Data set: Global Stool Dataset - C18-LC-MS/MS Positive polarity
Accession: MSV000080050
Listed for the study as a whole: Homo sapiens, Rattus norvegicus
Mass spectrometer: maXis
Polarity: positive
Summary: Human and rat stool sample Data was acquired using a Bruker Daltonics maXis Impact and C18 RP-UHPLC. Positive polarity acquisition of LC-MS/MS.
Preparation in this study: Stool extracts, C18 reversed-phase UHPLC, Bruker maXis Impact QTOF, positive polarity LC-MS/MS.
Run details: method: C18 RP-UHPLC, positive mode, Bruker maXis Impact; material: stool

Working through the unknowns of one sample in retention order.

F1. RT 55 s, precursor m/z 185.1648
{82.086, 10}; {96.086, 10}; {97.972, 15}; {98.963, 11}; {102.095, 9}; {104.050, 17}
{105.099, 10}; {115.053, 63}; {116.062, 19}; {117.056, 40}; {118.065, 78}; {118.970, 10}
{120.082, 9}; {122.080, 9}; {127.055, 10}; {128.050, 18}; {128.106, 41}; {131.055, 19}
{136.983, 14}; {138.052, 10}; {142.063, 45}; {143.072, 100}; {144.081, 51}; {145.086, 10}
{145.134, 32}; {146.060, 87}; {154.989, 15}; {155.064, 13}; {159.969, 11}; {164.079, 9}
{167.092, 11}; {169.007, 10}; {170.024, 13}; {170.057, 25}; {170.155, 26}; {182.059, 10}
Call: No confident formula. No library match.

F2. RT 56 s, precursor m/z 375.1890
{102.054, 61}; {129.101, 22}; {130.048, 29}; {132.102, 55} [C6H14NO2+]; {136.038, 39}; {139.050, 35} [C6H7N2O2+]
{141.065, 25}; {143.117, 43}; {147.078, 20} [C5H11N2O3+]; {153.061, 21}; {157.061, 47} [C6H9N2O3+]; {159.089, 22} [C5H11N4O2+]
{166.088, 43} [C9H12NO2+]; {169.061, 45} [C7H9N2O3+]; {170.152, 22}; {171.077, 38} [C7H11N2O3+]; {181.060, 100} [C8H9N2O3+]; {185.053, 28}
{187.107, 29}; {187.179, 57}; {188.071, 25} [C11H10NO2+]; {197.129, 32} [C10H17N2O2+]; {199.070, 72}; {201.122, 40}
{209.054, 41}; {212.090, 26}; {216.098, 66} [C8H14N3O4+]; {217.081, 32} [C8H13N2O5+]; {226.083, 29} [C9H12N3O4+]; {227.067, 19} [C9H11N2O5+]
{243.132, 21} [C6H19N4O6+]; {248.131, 21} [C14H18NO3+]; {277.118, 29} [C14H17N2O4+ (loss of CH10N2O3)]; {281.117, 32}; {295.134, 19}; {313.085, 21}
Call: C15H27N4O7+; most likely C15H26N4O7 as [M+H]+. No structure assigned. A better scan would help confirm this.
Possible structures for C15H26N4O7 [M+H]+ (probability): Asn-Glu-Leu, CC(C)CC(NC(=O)C(CCC(=O)O)NC(=O)C(N)CC(N)=O)C(=O)O, p=10% | Asn-Glu-Ile, CCC(C)C(NC(=O)C(CCC(=O)O)NC(=O)C(N)CC(N)=O)C(=O)O, p=6% | something else, p=84%

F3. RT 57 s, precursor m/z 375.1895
{102.056, 65} [C4H8NO2+]; {110.068, 26}; {129.067, 29} [C5H9N2O2+]; {130.053, 73}; {132.101, 65}; {133.060, 37}
{136.039, 90} [C7H6NO2+]; {141.102, 32} [C7H13N2O+]; {143.118, 40} [C7H15N2O+]; {147.077, 40} [C5H11N2O3+]; {148.110, 30}; {150.057, 36} [C8H8NO2+]
{153.065, 29}; {154.049, 42}; {157.059, 79}; {159.090, 38}; {166.086, 43} [C9H12NO2+]; {169.059, 42}
{171.078, 29} [C7H11N2O3+]; {181.060, 100} [C8H9N2O3+]; {182.062, 60} [C12H8NO+]; {187.142, 30}; {187.179, 43}; {188.068, 36} [C6H10N3O4+]
{197.125, 46} [C5H17N4O4+]; {199.071, 92} [C8H11N2O4+]; {199.179, 30}; {201.120, 64}; {205.096, 27}; {209.054, 49}
{216.097, 94} [C8H14N3O4+]; {217.079, 45}; {243.134, 50} [C11H19N2O4+]; {244.091, 28}; {277.114, 39} [C9H17N4O6+ (loss of C6H10O)]; {294.145, 36} [C14H20N3O4+ (loss of CH7NO3)]
Call: C15H27N4O7+; most likely C15H26N4O7 as [M+H]+. No structure assigned. A better scan would help confirm this.
Possible structures for C15H26N4O7 [M+H]+ (probability): Asn-Glu-Leu, CC(C)CC(NC(=O)C(CCC(=O)O)NC(=O)C(N)CC(N)=O)C(=O)O, p=10% | Asn-Glu-Ile, CCC(C)C(NC(=O)C(CCC(=O)O)NC(=O)C(N)CC(N)=O)C(=O)O, p=6% | something else, p=84%

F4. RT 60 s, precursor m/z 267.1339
{95.064, 6}; {103.053, 17}; {110.074, 7}; {120.080, 42} [C8H10N+]; {121.082, 5}; {129.102, 6} [C6H13N2O+]
{131.046, 10} [C4H7N2O3+]; {133.071, 6}; {134.094, 6}; {136.077, 6} [C8H10NO+]; {137.059, 100} [C8H9O2+]; {138.062, 9}
{146.060, 8} [C9H8NO+]; {148.112, 7} [C10H14N+]; {149.056, 6} [C4H9N2O4+]; {151.033, 5}; {151.073, 6} [C4H11N2O4+]; {152.084, 6}
{154.087, 5} [C8H12NO2+]; {156.078, 10}; {158.100, 5}; {166.086, 17} [C9H12NO2+]; {167.088, 7}; {170.062, 7}
{174.053, 5}; {178.087, 8} [C10H12NO2+ (loss of C3H7NO2)]; {178.126, 6}; {179.069, 6}; {188.067, 7}; {189.078, 9}
{202.117, 5}; {208.097, 5} [C11H14NO3+ (loss of C2H5NO)]; {214.112, 6}; {220.062, 6}; {224.092, 5} [C11H14NO4+ (loss of C2H5N)]; {250.145, 17}
Call: Tentative composition C13H19N2O4+. A better scan would help confirm this.

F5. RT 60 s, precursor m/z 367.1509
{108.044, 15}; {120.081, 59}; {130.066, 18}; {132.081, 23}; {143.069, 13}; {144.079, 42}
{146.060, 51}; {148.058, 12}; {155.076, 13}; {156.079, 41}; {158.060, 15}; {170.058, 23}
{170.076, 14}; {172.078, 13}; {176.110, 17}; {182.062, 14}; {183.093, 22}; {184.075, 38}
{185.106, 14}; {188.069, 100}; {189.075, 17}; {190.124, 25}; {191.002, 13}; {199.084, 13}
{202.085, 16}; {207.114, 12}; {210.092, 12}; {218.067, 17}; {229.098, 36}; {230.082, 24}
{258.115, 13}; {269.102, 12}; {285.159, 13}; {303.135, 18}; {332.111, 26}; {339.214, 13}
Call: Precursor loses H2O + NH3 to 332.111, CH2O2 + H2O to 303.135. Fragments with one fitting formula: 132.081 C9H10N+, 130.066 C9H8N+. Possible markers: 130.066 (indole methylene). Tentative formulas, best first: C15H24N2NaO7+ (score 0.09, explains 96%). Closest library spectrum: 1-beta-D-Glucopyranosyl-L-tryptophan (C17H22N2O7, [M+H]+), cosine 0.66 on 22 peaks; too weak to name it.

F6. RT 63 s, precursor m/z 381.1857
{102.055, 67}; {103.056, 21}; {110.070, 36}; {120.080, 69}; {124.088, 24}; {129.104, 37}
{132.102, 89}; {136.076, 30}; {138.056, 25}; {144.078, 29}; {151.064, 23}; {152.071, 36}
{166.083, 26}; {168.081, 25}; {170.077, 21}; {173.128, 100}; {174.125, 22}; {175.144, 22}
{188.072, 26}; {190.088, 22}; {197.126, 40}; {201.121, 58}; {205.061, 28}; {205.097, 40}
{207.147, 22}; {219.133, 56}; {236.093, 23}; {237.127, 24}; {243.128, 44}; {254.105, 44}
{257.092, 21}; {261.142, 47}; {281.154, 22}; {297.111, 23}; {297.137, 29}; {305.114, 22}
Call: Precursor loses C6H10O5 to 219.133, C6H12O6 to 201.121. Fragments with one fitting formula: 129.104 C6H13N2O+, 102.055 C4H8NO2+. No confident formula. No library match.

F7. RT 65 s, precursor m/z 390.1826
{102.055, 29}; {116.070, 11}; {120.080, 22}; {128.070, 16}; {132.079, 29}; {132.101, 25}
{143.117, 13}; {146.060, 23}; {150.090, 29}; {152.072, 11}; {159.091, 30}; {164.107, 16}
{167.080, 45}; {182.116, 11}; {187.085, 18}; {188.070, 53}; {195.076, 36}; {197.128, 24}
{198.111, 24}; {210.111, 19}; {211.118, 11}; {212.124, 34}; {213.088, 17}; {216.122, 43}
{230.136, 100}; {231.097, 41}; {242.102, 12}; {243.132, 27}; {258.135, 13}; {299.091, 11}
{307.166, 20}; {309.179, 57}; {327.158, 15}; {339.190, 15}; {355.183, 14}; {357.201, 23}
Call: Fragments with one fitting formula: 102.055 C4H8NO2+. No confident formula. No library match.

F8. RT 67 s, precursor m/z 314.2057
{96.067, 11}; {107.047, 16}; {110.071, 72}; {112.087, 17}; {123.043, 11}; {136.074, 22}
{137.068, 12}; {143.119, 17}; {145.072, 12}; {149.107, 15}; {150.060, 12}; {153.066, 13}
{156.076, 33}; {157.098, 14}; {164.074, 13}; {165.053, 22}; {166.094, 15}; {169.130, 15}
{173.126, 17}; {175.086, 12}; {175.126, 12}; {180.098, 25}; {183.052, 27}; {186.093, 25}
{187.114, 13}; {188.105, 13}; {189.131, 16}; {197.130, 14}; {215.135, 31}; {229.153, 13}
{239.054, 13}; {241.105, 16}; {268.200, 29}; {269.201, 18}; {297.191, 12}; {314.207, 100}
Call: Precursor loses CH2O2 to 268.200. No confident formula. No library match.

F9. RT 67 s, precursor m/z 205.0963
{91.054, 5} [C7H7+]; {92.056, 2}; {103.054, 2}; {105.070, 1}; {115.054, 28} [C9H7+ (loss of C2H6N2O2)]; {116.057, 4}
{117.057, 22}; {118.065, 100} [C8H8N+ (loss of C3H5NO2)]; {119.068, 15}; {127.054, 3}; {128.050, 2}; {129.055, 2}
{130.065, 23} [C9H8N+ indolylmethyl (quinolinium)]; {131.069, 4}; {132.080, 32} [C9H10N+ (loss of C2H3NO2)]; {133.084, 4}; {140.050, 3}; {142.065, 28} [C10H8N+ (loss of CH5NO2)]
{143.072, 61}; {144.044, 2}; {144.079, 51}; {145.083, 6}; {146.060, 95} [C9H8NO+ (loss of C2H5NO)]; {147.063, 12}
{148.064, 1}; {155.059, 4}; {156.063, 1}; {158.082, 2}; {159.091, 20} [C10H11N2+ tryptophan immonium]; {160.076, 3}
{170.059, 21}; {171.062, 2}; {188.070, 19}; {189.074, 3}; {190.121, 3}
Call: [M+H]+ of C11H12N2O2, probably Tryptophan, NC(Cc1c[nH]c2ccccc12)C(=O)O. Likely class: Indoles and derivatives.
Possible structures for C11H12N2O2 [M+H]+ (probability): Tryptophan, NC(Cc1c[nH]c2ccccc12)C(=O)O, p=72% | something else, p=28%

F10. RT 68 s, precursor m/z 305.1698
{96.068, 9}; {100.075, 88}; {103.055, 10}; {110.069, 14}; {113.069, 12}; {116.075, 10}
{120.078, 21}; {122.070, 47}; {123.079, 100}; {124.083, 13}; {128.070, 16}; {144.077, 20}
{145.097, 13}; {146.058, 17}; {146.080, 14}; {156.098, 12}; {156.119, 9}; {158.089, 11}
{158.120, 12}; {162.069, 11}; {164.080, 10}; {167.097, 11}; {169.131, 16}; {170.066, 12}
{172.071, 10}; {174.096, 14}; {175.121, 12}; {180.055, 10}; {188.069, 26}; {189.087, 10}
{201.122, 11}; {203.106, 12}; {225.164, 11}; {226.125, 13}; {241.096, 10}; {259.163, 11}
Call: Precursor loses CH2O2 to 259.163. Fragments with one fitting formula: 145.097 C6H13N2O2+, 103.055 C8H7+. No confident formula. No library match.

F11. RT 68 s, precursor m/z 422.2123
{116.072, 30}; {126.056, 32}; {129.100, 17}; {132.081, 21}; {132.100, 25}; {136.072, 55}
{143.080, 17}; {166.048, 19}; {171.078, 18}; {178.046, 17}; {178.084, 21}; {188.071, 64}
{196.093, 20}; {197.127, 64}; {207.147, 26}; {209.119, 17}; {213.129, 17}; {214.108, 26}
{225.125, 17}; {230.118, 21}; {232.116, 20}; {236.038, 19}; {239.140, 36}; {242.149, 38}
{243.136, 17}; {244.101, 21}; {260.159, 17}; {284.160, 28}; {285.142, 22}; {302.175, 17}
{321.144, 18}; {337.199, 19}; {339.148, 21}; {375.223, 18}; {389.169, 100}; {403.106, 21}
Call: Precursor loses C6H10O5 to 260.159, C6H12O6 to 242.149. Fragments with one fitting formula: 116.072 C5H10NO2+. No confident formula. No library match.

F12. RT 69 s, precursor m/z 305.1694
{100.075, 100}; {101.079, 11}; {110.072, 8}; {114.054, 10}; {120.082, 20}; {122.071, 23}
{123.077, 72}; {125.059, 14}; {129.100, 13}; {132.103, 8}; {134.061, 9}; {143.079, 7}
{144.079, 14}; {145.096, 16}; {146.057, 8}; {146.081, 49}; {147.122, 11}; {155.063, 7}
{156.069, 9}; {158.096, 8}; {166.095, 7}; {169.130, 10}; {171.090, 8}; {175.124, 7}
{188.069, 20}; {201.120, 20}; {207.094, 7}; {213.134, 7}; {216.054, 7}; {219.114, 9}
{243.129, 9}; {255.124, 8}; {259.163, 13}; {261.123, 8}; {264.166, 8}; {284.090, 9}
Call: Precursor loses CH2O2 to 259.163. Fragments with one fitting formula: 146.081 C6H12NO3+, 132.103 C6H14NO2+, 120.082 C8H10N+. Possible markers: 120.082 (phenylalanine immonium). No confident formula. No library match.

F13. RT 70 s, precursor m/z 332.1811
{101.071, 13} [C4H9N2O+]; {102.053, 37}; {112.074, 12}; {123.042, 12}; {124.037, 13}; {125.045, 31} [C3H9O5+]
{127.004, 11} [C5H3O4+]; {127.087, 15} [C6H11N2O+]; {130.063, 22}; {130.087, 21} [C6H12NO2+]; {132.101, 24}; {146.059, 11}
{152.070, 18} [C8H10NO2+]; {155.081, 14} [C7H11N2O2+]; {156.012, 14}; {157.094, 11}; {159.091, 33} [C10H11N2+]; {165.057, 11}
{167.025, 100}; {168.031, 16}; {168.064, 33}; {169.099, 12}; {170.061, 12} [C11H8NO+]; {173.091, 52}
{182.082, 14} [C9H12NO3+]; {183.149, 13} [C10H19N2O+]; {185.128, 14} [C9H17N2O2+]; {187.105, 39}; {197.129, 21} [C10H17N2O2+]; {198.070, 16}
{215.087, 13}; {217.115, 17}; {229.154, 15} [C11H21N2O3+]; {233.104, 12} [C10H17O6+ (loss of C4H9N3)]; {233.146, 12}; {258.159, 17}
Call: Tentative composition C14H26N3O6+. A better scan would help confirm this.

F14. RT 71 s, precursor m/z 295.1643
{102.054, 4} [C4H8NO2+]; {103.055, 6} [C8H7+]; {107.047, 5} [C2H7N2O3+]; {120.080, 100}; {121.083, 12}; {123.045, 10} [C7H7O2+]
{131.046, 5} [C4H7N2O3+]; {132.079, 4}; {136.064, 23}; {138.088, 4}; {146.095, 5}; {147.046, 5}
{147.112, 3}; {148.108, 3}; {149.003, 4}; {149.057, 5} [C4H9N2O4+]; {151.020, 3}; {151.091, 3}
{159.103, 3}; {162.070, 5}; {164.093, 5} [C6H14NO4+]; {165.056, 8} [C9H9O3+]; {166.084, 38}; {167.089, 3}
{181.043, 3}; {182.080, 8}; {186.092, 9} [C12H12NO+]; {187.094, 4}; {187.114, 3}; {209.120, 3}
{231.112, 12}; {244.166, 3}; {248.096, 3}; {249.133, 3}; {254.126, 3}; {280.087, 4}
Call: Tentative composition C15H23N2O4+. A better scan would help confirm this.

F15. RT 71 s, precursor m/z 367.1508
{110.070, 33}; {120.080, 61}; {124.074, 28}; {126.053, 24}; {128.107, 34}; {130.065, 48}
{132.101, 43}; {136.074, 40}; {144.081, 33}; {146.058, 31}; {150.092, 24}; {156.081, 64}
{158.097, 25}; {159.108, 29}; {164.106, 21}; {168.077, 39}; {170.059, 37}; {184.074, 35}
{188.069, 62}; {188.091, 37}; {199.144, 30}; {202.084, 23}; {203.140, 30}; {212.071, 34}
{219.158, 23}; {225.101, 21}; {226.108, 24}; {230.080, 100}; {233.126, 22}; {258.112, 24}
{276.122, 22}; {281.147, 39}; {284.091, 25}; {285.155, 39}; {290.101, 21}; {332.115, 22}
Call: Precursor loses C3H2O3 to 281.147. Fragments with one fitting formula: 158.097 C11H12N+. No confident formula. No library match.
